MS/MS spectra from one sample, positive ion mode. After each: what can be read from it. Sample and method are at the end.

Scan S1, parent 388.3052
81.0679[402], 85.0284[3115] "C4H5O2+", 86.0308[184]
92.8672[274], 103.0398[212] "C4H7O3+", 107.0496[514] "C7H7O+"
115.0750[190] "C6H11O2+", 121.0162[251], 125.1317[235] "C9H17+"
133.1014[201] "C10H13+", 135.1206[190], 144.1003[302]
145.0495[575] "C6H9O4+", 155.0611[195], 171.1170[279] "C13H15+"
177.1402[207], 187.0172[179], 189.0545[201]
199.1115[218] "C14H15O+", 204.1107[290], 207.1404[173]
209.1895[257] "C14H25O+", 219.8757[218], 229.1620[235]
251.2017[246], 252.1481[235], 286.1457[190]
309.1914[179], 311.2217[302] "C18H31O4+", 312.2281[179]
341.2501[201], 343.1818[179], 369.1627[229]
369.2070[195], 369.2845[223], 388.3076[10000] "precursor"
Result: Ion formula probably C21H42NO5+. A better scan would help confirm this. Observed at 6.5 min.

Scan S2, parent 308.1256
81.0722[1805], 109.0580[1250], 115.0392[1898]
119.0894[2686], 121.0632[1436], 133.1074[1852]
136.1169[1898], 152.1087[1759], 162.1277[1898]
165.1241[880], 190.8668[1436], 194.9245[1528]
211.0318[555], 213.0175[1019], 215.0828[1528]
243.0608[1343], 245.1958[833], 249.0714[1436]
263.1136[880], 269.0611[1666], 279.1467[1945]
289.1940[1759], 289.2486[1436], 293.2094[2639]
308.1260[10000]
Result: Composition C17H19NNaO3+; not identified further. This ion alone may not settle the call. Some main peaks are unassigned, so the spectrum may be mixed. Observed at 6.6 min.

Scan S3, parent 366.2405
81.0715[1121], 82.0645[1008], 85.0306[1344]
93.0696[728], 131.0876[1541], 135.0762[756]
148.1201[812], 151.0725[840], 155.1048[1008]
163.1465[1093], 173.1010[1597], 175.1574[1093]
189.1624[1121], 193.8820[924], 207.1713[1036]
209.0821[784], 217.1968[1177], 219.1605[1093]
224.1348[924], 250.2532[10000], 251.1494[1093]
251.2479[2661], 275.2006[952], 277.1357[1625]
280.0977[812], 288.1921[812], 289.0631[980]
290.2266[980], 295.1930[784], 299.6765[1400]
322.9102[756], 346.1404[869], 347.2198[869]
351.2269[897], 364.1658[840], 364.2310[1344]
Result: Ion formula probably C17H37NO5P+. Some main peaks are unassigned, so the spectrum may be mixed. Observed at 6.6 min.

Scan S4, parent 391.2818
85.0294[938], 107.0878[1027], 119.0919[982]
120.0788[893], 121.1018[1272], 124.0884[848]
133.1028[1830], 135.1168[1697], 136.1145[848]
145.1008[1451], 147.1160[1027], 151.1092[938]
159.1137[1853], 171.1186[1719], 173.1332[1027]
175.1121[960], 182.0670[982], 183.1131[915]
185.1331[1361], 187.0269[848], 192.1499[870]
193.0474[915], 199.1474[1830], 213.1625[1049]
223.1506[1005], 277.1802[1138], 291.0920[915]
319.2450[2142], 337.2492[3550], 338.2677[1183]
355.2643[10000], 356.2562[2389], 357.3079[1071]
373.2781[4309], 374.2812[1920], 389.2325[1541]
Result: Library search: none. No confident formula. Losses from the precursor: 3 H2O to 337.2492. Low-mass fragments fit 173.1332 C13H17+, 145.1008 C11H13+, 135.1168 C10H15+, 121.1018 C9H13+. Observed at 6.6 min.

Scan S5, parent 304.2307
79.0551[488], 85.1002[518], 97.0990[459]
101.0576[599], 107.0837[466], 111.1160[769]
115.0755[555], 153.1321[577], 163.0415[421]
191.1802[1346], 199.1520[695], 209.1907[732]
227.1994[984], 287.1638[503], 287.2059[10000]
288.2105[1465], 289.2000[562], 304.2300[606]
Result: Ion formula probably C16H34NO2S+. A better scan would help confirm this. Observed at 6.6 min.

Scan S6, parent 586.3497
104.1076[2812] "C5H14NO+", 124.9996[764] "C2H6O4P+", 184.0737[10000] "C5H15NO4P+"
185.0794[472], 524.2386[540], 525.2556[652]
566.3235[1281], 567.3306[476], 568.3380[4343] "C30H51NO7P+"
569.3406[1516], 584.3354[1488], 586.3438[812]
Result: Ion C30H53NO8P+, likely [M+H]+ of C30H52NO8P; structure open. Likely class: Glycerophospholipids. Observed at 6.6 min.

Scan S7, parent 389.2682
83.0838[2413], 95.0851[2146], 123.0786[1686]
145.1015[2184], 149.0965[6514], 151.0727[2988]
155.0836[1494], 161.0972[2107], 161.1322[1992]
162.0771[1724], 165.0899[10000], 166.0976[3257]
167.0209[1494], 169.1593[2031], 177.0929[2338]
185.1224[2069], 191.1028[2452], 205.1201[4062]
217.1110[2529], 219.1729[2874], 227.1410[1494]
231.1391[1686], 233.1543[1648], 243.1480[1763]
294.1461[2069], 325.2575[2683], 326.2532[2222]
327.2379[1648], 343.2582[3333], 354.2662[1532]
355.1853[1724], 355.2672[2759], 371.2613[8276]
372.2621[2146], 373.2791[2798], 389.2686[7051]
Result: Ion formula probably C24H37O4+. Observed at 6.7 min.

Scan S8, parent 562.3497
86.0948[825], 104.1075[4614] "C5H14NO+", 105.1101[477]
125.0002[1575] "C2H6O4P+", 166.0609[511], 184.0742[10000] "C5H15NO4P+"
185.0784[1288], 526.3455[436], 542.3262[2734]
543.3217[559], 544.2921[865], 544.3423[9707] "C28H51NO7P+"
545.3463[2502], 546.3508[1070], 560.3248[811]
562.3521[1500] "precursor"
Result: Likely the lipid PC 20:2 (C28H52NO8P, [M+H]+). Observed at 6.7 min.

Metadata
Organism or sample type: Homo sapiens
MS platform: maXis 4G
Preparation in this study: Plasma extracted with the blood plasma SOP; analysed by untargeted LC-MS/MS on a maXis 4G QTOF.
Clinical group: healthy
Material: blood plasma
Title: Nobel twin study blood plasma
Accession: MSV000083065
